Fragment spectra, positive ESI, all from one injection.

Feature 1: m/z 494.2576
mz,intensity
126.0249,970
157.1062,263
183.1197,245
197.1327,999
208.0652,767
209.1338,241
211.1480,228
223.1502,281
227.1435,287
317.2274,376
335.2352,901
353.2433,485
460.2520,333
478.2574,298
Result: Best ion formula, uncertain: C26H40NO6S+. A better scan would help confirm this. Confidence 0.79. RT 189 s.

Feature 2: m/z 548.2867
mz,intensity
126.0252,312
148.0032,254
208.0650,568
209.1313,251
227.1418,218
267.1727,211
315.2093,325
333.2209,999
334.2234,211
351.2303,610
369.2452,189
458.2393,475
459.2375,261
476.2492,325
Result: Fragment formulas: 351.2303 C24H31O2+, 333.2209 C24H29O+. Best ion formula, uncertain: C26H46NO9S+. Class: Steroids and steroid derivatives. Confidence 0.88. RT 194 s.

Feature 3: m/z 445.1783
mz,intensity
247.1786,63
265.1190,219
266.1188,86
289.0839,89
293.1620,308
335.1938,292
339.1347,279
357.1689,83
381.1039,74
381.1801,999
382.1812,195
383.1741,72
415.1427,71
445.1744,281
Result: Formula candidates: C23H29N2O5S+ 0.24. RT 186 s.

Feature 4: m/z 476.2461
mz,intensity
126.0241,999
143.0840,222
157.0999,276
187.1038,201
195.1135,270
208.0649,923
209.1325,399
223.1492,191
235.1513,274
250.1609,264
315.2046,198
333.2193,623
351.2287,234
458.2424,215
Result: Fragments: 333.2193 C24H29O+, 208.0649 C7H14NO4S+. C26H38NO5S+; most likely C26H41NO7S as [M+H-2H2O]+. No structure assigned. Class: Steroids and steroid derivatives. Confidence 0.82. RT 180 s.

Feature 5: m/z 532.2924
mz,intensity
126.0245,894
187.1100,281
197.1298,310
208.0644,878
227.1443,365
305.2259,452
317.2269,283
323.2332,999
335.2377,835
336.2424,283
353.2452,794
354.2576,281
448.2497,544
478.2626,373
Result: Losses from the precursor: 3 H2O to 478.2626. Best ion formula, uncertain: C26H46NO8S+. Class: Steroids and steroid derivatives. A better scan would help confirm this. Confidence 0.78. RT 182 s.
Candidates for C26H45NO8S [M+H]+, with the chance of each: CC(CCC(=O)NCCS(=O)(=O)O)C1CCC2(O)C3C(O)CC4CC(O)CC(O)C4(C)C3CCC12C, p=0.11; CC(CCC(=O)NCCS(=O)(=O)O)C1CCC2C3C(O)CC4C(O)C(O)CCC4(C)C3CC(O)C12C, p=0.07; other, p=0.82

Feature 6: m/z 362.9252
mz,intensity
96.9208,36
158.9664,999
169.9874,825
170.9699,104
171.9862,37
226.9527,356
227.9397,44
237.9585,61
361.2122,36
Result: Reads as inorganic or metal-containing ion. A better scan would help confirm this. Confidence 0.75. RT 15 s.

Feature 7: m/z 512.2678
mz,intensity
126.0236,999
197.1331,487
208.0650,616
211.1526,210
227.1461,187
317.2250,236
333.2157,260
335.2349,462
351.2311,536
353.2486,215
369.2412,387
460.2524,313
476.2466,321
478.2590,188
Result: Losses from the precursor: 2 H2O to 476.2466. Fragment formulas: 351.2311 C24H31O2+, 208.0650 C7H14NO4S+, 197.1331 C15H17+. The ion is C26H42NO7S+. Class: Steroids and steroid derivatives. Confidence 0.96. RT 196 s.

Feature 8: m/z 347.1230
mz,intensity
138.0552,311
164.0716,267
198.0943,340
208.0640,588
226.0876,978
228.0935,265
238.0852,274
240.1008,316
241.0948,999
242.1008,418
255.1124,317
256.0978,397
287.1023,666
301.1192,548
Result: Losses from the precursor: CH2O2 to 301.1192, C2H4O2 to 287.1023. Peaks explained: 301.1192 C16H17N2O4+, 287.1023 C15H15N2O4+, 256.0978 C15H14NO3+, 255.1124 C15H15N2O2+, 240.1008 C15H14NO2+, 226.0876 C14H12NO2+. C17H19N2O6+; most likely C17H18N2O6 as [M+H]+. No structure assigned. Confidence 0.75. RT 166 s.

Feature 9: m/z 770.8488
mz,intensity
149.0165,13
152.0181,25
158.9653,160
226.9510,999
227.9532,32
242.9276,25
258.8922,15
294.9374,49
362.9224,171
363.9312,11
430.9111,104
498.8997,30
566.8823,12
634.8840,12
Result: Reads as salt cluster ion (C11H7O18F6Na10+). A better scan would help confirm this. Confidence 0.88. RT 24 s.

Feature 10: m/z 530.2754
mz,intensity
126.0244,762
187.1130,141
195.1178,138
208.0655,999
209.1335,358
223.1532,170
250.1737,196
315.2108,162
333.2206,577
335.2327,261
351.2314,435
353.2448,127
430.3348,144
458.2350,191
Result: Peaks explained: 351.2314 C24H31O2+, 333.2206 C24H29O+, 209.1335 C16H17+, 208.0655 C7H14NO4S+. C26H44NO8S+; most likely C26H43NO8S as [M+H]+. No structure assigned. Class: Steroids and steroid derivatives. Confidence 0.85. RT 181 s.
Candidates for C26H43NO8S [M+H]+, with the chance of each: CC(C=CC(=O)NCCS(=O)(=O)O)C1CCC2C3C(O)C(O)C4CC(O)CCC4(C)C3CC(O)C12C, p=0.12; CC(CCC(=O)NCCS(=O)(=O)O)C1C(O)CC2C3C(O)CC4CC(=O)CCC4(C)C3CC(O)C21C (in silico), p=0.04; other, p=0.84

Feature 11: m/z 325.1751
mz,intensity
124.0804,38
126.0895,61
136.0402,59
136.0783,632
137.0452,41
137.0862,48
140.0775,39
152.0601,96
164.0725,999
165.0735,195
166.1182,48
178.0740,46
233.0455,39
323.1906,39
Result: Best ion formula, uncertain: C16H25N2O5+. This spectrum alone may not be enough to confirm it. Much of the strong signal is not assigned to this ion. RT 184 s.

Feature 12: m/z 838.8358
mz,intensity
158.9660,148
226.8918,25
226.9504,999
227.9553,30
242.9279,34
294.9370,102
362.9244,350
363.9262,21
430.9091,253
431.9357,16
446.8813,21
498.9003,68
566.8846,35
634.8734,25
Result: Reads as salt cluster ion (C12H8O20F6Na11+). Confidence 0.89. RT 24 s.

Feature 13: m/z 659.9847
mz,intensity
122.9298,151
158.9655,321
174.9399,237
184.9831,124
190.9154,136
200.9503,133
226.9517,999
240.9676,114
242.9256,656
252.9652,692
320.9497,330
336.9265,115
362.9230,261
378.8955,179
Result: Reads as inorganic or metal-containing ion. A better scan would help confirm this. Confidence 0.74. RT 22 s.

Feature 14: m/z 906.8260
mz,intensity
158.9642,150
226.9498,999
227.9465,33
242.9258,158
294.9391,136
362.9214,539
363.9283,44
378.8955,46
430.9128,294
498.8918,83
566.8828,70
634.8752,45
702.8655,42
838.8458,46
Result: Reads as salt cluster ion (C13H13O26Na14+). Confidence 0.90. RT 26 s.

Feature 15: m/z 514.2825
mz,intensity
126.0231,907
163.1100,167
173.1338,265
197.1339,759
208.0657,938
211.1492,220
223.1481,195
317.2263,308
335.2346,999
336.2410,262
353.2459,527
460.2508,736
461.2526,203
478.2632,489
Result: Losses from the precursor: 2 H2O to 478.2632, 3 H2O to 460.2508. C26H44NO7S+; most likely C26H43NO7S as [M+H]+. No structure assigned. Class: Steroids and steroid derivatives. A better scan would help confirm this. Confidence 0.82. RT 174 s.
Candidates for C26H43NO7S [M+H]+, with the chance of each: 7-oxo-taurodeoxycholate, CC(CCC(=O)NCCS(=O)(=O)O)C1CCC2C3C(=O)CC4CC(O)CCC4(C)C3CC(O)C12C, p=0.08; CC(CCC(=O)NCCS(=O)(=O)O)C1CCC2C3C(=O)C(O)C4CC(O)CCC4(C)C3CCC12C (in silico), p=0.04; other, p=0.88

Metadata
Source given for the study: animalia
MS platform: maXis
Preparation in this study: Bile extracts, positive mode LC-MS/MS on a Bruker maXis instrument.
Method: positive mode LC-MS/MS, maXis
Material: bile
Dataset: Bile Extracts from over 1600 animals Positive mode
